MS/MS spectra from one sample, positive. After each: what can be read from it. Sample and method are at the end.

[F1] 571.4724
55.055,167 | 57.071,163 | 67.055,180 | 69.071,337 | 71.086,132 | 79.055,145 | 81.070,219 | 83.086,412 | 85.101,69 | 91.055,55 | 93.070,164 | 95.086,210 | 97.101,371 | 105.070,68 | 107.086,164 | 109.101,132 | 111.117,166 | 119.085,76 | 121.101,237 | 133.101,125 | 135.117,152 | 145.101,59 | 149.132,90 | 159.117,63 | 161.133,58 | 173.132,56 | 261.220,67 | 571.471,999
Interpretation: Tentative composition C37H63O4+. RT 405 s.
Annotated peaks: 55.055: C4H7+; 57.071: C4H9+; 67.055: C5H7+; 69.071: C5H9+; 71.086: C5H11+; 79.055: C6H7+; 81.070: C6H9+; 83.086: C6H11+; 85.101: C6H13+; 91.055: C7H7+; 93.070: C7H9+; 95.086: C7H11+; 97.101: C7H13+; 105.070: C8H9+; 107.086: C8H11+; 109.101: C8H13+; 111.117: C8H15+; 119.085: C9H11+; 121.101: C9H13+; 133.101: C10H13+; 135.117: C10H15+; 145.101: C11H13+; 149.132: C11H17+; 159.117: C12H15+; 161.133: C12H17+; 173.132: C13H17+; 571.471: C37H63O4+ (precursor)

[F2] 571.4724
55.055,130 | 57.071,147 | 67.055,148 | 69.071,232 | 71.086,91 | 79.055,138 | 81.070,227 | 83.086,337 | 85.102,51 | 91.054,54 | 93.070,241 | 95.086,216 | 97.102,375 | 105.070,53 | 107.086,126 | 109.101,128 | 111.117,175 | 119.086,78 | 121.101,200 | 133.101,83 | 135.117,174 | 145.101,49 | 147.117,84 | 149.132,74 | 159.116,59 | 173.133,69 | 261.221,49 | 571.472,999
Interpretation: Tentative composition C37H63O4+. RT 407 s.
Annotated peaks: 55.055: C4H7+; 57.071: C4H9+; 67.055: C5H7+; 69.071: C5H9+; 71.086: C5H11+; 79.055: C6H7+; 81.070: C6H9+; 83.086: C6H11+; 85.102: C6H13+; 91.054: C7H7+; 93.070: C7H9+; 95.086: C7H11+; 97.102: C7H13+; 105.070: C8H9+; 107.086: C8H11+; 109.101: C8H13+; 111.117: C8H15+; 119.086: C9H11+; 121.101: C9H13+; 133.101: C10H13+; 135.117: C10H15+; 145.101: C11H13+; 147.117: C11H15+; 149.132: C11H17+; 159.116: C12H15+; 173.133: C13H17+; 261.221: C18H29O+; 571.472: C37H63O4+ (precursor)

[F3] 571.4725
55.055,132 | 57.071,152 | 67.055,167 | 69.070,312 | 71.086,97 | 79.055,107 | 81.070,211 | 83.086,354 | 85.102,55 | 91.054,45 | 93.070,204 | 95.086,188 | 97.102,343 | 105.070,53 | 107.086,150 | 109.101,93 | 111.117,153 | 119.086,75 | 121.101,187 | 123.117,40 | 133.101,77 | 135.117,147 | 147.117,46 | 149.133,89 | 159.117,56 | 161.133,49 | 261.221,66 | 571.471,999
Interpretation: Tentative composition C37H63O4+. RT 408 s.
Annotated peaks: 55.055: C4H7+; 57.071: C4H9+; 67.055: C5H7+; 69.070: C5H9+; 71.086: C5H11+; 79.055: C6H7+; 81.070: C6H9+; 83.086: C6H11+; 85.102: C6H13+; 91.054: C7H7+; 93.070: C7H9+; 95.086: C7H11+; 97.102: C7H13+; 105.070: C8H9+; 107.086: C8H11+; 109.101: C8H13+; 111.117: C8H15+; 119.086: C9H11+; 121.101: C9H13+; 123.117: C9H15+; 133.101: C10H13+; 135.117: C10H15+; 147.117: C11H15+; 149.133: C11H17+; 159.117: C12H15+; 161.133: C12H17+; 261.221: C18H29O+; 571.471: C37H63O4+ (precursor)

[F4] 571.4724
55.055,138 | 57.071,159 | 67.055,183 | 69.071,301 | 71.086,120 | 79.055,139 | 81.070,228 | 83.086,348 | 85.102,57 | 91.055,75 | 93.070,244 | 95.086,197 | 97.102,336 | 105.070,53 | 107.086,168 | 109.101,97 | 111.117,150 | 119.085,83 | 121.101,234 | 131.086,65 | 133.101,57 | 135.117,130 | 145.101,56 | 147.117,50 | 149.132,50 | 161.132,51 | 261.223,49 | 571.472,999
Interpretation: Tentative composition C37H63O4+. RT 408 s.
Annotated peaks: 55.055: C4H7+; 57.071: C4H9+; 67.055: C5H7+; 69.071: C5H9+; 71.086: C5H11+; 79.055: C6H7+; 81.070: C6H9+; 83.086: C6H11+; 85.102: C6H13+; 91.055: C7H7+; 93.070: C7H9+; 95.086: C7H11+; 97.102: C7H13+; 105.070: C8H9+; 107.086: C8H11+; 109.101: C8H13+; 111.117: C8H15+; 119.085: C9H11+; 121.101: C9H13+; 131.086: C10H11+; 133.101: C10H13+; 135.117: C10H15+; 145.101: C11H13+; 147.117: C11H15+; 149.132: C11H17+; 161.132: C12H17+; 261.223: C18H29O+; 571.472: C37H63O4+ (precursor)

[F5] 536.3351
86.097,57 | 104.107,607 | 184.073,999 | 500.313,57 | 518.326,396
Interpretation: Tentatively the lipid LPC 18:2;O (C26H50NO8P, [M+H]+). Estimated probability 0.94. RT 409 s.
Annotated peaks: 86.097: C5H12N+; 104.107: C5H14NO+; 184.073: C5H15NO4P+; 500.313: C26H47NO6P+ (2 H2O lost); 518.326: C26H49NO7P+ (H2O lost)

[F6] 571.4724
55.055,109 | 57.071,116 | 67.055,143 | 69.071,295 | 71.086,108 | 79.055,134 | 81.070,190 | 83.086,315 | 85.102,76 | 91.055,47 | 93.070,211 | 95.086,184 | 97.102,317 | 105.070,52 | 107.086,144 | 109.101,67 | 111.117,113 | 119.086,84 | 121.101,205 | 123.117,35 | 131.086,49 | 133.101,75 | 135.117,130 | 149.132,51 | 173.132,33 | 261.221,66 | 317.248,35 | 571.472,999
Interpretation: Tentative composition C37H63O4+. RT 409 s.
Annotated peaks: 55.055: C4H7+; 57.071: C4H9+; 67.055: C5H7+; 69.071: C5H9+; 71.086: C5H11+; 79.055: C6H7+; 81.070: C6H9+; 83.086: C6H11+; 85.102: C6H13+; 91.055: C7H7+; 93.070: C7H9+; 95.086: C7H11+; 97.102: C7H13+; 105.070: C8H9+; 107.086: C8H11+; 109.101: C8H13+; 111.117: C8H15+; 119.086: C9H11+; 121.101: C9H13+; 123.117: C9H15+; 131.086: C10H11+; 133.101: C10H13+; 135.117: C10H15+; 149.132: C11H17+; 173.132: C13H17+; 261.221: C18H29O+; 317.248: C21H33O2+; 571.472: C37H63O4+ (precursor)

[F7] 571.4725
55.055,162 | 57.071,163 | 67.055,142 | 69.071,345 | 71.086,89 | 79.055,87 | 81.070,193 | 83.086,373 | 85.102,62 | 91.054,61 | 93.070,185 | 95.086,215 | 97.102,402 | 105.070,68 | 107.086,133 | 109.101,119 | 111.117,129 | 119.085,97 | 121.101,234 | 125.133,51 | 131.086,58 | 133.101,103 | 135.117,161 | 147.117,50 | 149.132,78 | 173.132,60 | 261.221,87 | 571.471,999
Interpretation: Tentative composition C37H63O4+. RT 410 s.
Annotated peaks: 55.055: C4H7+; 57.071: C4H9+; 67.055: C5H7+; 69.071: C5H9+; 71.086: C5H11+; 79.055: C6H7+; 81.070: C6H9+; 83.086: C6H11+; 85.102: C6H13+; 91.054: C7H7+; 93.070: C7H9+; 95.086: C7H11+; 97.102: C7H13+; 105.070: C8H9+; 107.086: C8H11+; 109.101: C8H13+; 111.117: C8H15+; 119.085: C9H11+; 121.101: C9H13+; 125.133: C9H17+; 131.086: C10H11+; 133.101: C10H13+; 135.117: C10H15+; 147.117: C11H15+; 149.132: C11H17+; 173.132: C13H17+; 261.221: C18H29O+; 571.471: C37H63O4+ (precursor)

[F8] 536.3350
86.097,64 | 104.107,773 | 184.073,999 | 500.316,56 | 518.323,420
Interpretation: Tentatively the lipid LPC 18:2;O (C26H50NO8P, [M+H]+). Estimated probability 0.94. RT 411 s.
Annotated peaks: 86.097: C5H12N+; 104.107: C5H14NO+; 184.073: C5H15NO4P+; 500.316: C26H47NO6P+ (2 H2O lost); 518.323: C26H49NO7P+ (H2O lost)

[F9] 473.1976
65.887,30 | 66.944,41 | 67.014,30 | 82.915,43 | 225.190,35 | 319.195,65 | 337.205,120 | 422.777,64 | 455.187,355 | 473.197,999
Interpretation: Formula candidates: C24H27F2N4O4+, score 0.22. Losses from the precursor: H2O to 455.187. RT 411 s.

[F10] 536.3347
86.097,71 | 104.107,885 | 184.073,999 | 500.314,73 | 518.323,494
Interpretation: Tentatively the lipid LPC 18:2;O (C26H50NO8P, [M+H]+). Estimated probability 0.94. RT 411 s.
Annotated peaks: 86.097: C5H12N+; 104.107: C5H14NO+; 184.073: C5H15NO4P+; 500.314: C26H47NO6P+ (2 H2O lost); 518.323: C26H49NO7P+ (H2O lost)

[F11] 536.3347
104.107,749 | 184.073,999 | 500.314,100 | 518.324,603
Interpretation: Tentatively the lipid LPC 18:2;O (C26H50NO8P, [M+H]+). Estimated probability 0.92. RT 415 s.
Annotated peaks: 104.107: C5H14NO+; 184.073: C5H15NO4P+; 500.314: C26H47NO6P+ (2 H2O lost); 518.324: C26H49NO7P+ (H2O lost)

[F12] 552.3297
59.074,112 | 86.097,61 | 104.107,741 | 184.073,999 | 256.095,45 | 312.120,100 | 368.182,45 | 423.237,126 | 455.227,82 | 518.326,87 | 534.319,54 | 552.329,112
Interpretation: Tentatively the lipid LPC 18:2;O2 (C26H50NO9P, [M+H]+). Estimated probability 0.59. RT 416 s.
Annotated peaks: 86.097: C5H12N+; 104.107: C5H14NO+; 184.073: C5H15NO4P+; 256.095: C8H19NO6P+; 312.120: C11H23NO7P+; 368.182: C15H31NO7P+ (C11H20O2 lost); 534.319: C26H49NO8P+ (H2O lost); 552.329: C26H51NO9P+ (precursor)

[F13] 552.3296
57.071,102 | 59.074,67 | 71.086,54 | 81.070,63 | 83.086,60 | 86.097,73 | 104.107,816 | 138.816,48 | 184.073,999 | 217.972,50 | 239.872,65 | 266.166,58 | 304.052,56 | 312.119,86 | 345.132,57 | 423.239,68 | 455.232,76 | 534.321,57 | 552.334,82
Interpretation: Tentatively the lipid LPC 18:2;O2 (C26H50NO9P, [M+H]+). Estimated probability 0.57. RT 417 s.
Annotated peaks: 57.071: C4H9+; 71.086: C5H11+; 81.070: C6H9+; 83.086: C6H11+; 86.097: C5H12N+; 104.107: C5H14NO+; 184.073: C5H15NO4P+; 345.132: C12H26O9P+; 534.321: C26H49NO8P+ (H2O lost); 552.334: C26H51NO9P+ (precursor)

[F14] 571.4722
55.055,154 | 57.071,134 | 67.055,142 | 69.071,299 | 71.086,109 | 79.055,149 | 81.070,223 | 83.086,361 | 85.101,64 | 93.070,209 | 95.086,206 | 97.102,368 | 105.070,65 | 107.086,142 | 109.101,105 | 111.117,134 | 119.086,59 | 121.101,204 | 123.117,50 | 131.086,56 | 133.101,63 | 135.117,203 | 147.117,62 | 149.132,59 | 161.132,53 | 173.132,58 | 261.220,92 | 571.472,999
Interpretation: Tentative composition C37H63O4+. RT 422 s.
Annotated peaks: 55.055: C4H7+; 57.071: C4H9+; 67.055: C5H7+; 69.071: C5H9+; 71.086: C5H11+; 79.055: C6H7+; 81.070: C6H9+; 83.086: C6H11+; 85.101: C6H13+; 93.070: C7H9+; 95.086: C7H11+; 97.102: C7H13+; 105.070: C8H9+; 107.086: C8H11+; 109.101: C8H13+; 111.117: C8H15+; 119.086: C9H11+; 121.101: C9H13+; 123.117: C9H15+; 131.086: C10H11+; 133.101: C10H13+; 135.117: C10H15+; 147.117: C11H15+; 149.132: C11H17+; 173.132: C13H17+; 571.472: C37H63O4+ (precursor)

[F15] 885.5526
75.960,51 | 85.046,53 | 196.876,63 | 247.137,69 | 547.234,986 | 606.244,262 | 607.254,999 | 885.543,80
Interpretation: [M+H]+ of C55H72N4O6; a weak lead is Pheophytin-b, C=Cc1c(C)c2cc3nc(c4c5[nH]c(cc6nc(cc1[nH]2)C(C=O)=C6CC)c(C)c5C(=O)C4C(=O)OC)C(CCC(=O)OCC=C(C)CCCC(C)CCCC(C)CCCC(C)C)C3C or something close to it. Likely class: Tetrapyrroles and derivatives. Estimated probability 0.65. RT 423 s.
Annotated peaks: 547.234: C33H31N4O4+; 607.254: C35H35N4O6+
Possible structures for C55H72N4O6 [M+H]+ (probability): 65% Pheophytin-b, C=Cc1c(C)c2cc3nc(c4c5[nH]c(cc6nc(cc1[nH]2)C(C=O)=C6CC)c(C)c5C(=O)C4C(=O)OC)C(CCC(=O)OCC=C(C)CCCC(C)CCCC(C)CCCC(C)C)C3C; 35% not listed

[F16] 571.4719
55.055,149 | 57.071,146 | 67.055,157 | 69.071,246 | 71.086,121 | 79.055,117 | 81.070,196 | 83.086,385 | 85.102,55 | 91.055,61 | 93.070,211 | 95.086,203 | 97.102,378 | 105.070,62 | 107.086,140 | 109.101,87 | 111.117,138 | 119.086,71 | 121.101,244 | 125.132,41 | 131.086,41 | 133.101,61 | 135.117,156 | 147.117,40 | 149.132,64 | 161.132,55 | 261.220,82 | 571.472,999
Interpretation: Tentative composition C37H63O4+. RT 423 s.
Annotated peaks: 55.055: C4H7+; 57.071: C4H9+; 67.055: C5H7+; 69.071: C5H9+; 71.086: C5H11+; 79.055: C6H7+; 81.070: C6H9+; 83.086: C6H11+; 85.102: C6H13+; 91.055: C7H7+; 93.070: C7H9+; 95.086: C7H11+; 97.102: C7H13+; 105.070: C8H9+; 107.086: C8H11+; 109.101: C8H13+; 111.117: C8H15+; 119.086: C9H11+; 121.101: C9H13+; 125.132: C9H17+; 131.086: C10H11+; 133.101: C10H13+; 135.117: C10H15+; 147.117: C11H15+; 149.132: C11H17+; 161.132: C12H17+; 571.472: C37H63O4+ (precursor)

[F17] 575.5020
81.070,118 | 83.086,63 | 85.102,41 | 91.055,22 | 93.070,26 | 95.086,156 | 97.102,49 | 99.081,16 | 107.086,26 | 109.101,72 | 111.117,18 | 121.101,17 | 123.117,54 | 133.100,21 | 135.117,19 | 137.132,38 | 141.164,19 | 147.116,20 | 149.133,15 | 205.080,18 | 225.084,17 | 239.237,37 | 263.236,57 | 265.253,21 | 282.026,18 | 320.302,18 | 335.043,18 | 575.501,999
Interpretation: Likely formula C37H68O5 ([M+H-H2O]+, ion C37H67O4+). This scan alone may not settle the call. Estimated probability 0.72. RT 424 s.
Annotated peaks: 81.070: C6H9+; 83.086: C6H11+; 85.102: C6H13+; 91.055: C7H7+; 93.070: C7H9+; 95.086: C7H11+; 97.102: C7H13+; 99.081: C6H11O+; 107.086: C8H11+; 109.101: C8H13+; 111.117: C8H15+; 121.101: C9H13+; 123.117: C9H15+; 135.117: C10H15+; 137.132: C10H17+; 141.164: C10H21+; 147.116: C11H15+; 149.133: C11H17+; 239.237: C16H31O+; 263.236: C18H31O+; 265.253: C18H33O+; 575.501: C37H67O4+ (precursor)

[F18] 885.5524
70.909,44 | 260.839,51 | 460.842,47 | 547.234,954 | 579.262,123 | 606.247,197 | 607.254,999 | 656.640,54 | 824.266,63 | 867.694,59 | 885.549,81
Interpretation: [M+H]+ of C55H72N4O6; a weak lead is Pheophytin-b, C=Cc1c(C)c2cc3nc(c4c5[nH]c(cc6nc(cc1[nH]2)C(C=O)=C6CC)c(C)c5C(=O)C4C(=O)OC)C(CCC(=O)OCC=C(C)CCCC(C)CCCC(C)CCCC(C)C)C3C or something close to it. Likely class: Tetrapyrroles and derivatives. Estimated probability 0.65. RT 424 s.
Annotated peaks: 547.234: C33H31N4O4+; 579.262: C34H35N4O5+; 606.247: C35H34N4O6+•; 607.254: C35H35N4O6+; 885.549: C55H73N4O6+ (precursor)
Possible structures for C55H72N4O6 [M+H]+ (probability): 65% Pheophytin-b, C=Cc1c(C)c2cc3nc(c4c5[nH]c(cc6nc(cc1[nH]2)C(C=O)=C6CC)c(C)c5C(=O)C4C(=O)OC)C(CCC(=O)OCC=C(C)CCCC(C)CCCC(C)CCCC(C)C)C3C; 35% not listed

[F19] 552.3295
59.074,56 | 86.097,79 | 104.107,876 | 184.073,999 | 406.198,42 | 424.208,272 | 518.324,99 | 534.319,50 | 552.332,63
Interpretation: Tentatively the lipid LPC 18:2;O2 (C26H50NO9P, [M+H]+). Estimated probability 0.88. RT 424 s.
Annotated peaks: 86.097: C5H12N+; 104.107: C5H14NO+; 184.073: C5H15NO4P+; 406.198: C18H33NO7P+ (C8H18O2 lost); 424.208: C18H35NO8P+ (C8H16O lost); 534.319: C26H49NO8P+ (H2O lost); 552.332: C26H51NO9P+ (precursor)

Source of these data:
Species: Sanguisorba minor
Acquired on: Orbitrap Fusion
Setting: botanical garden, adult live plants
Material: leaf
Title: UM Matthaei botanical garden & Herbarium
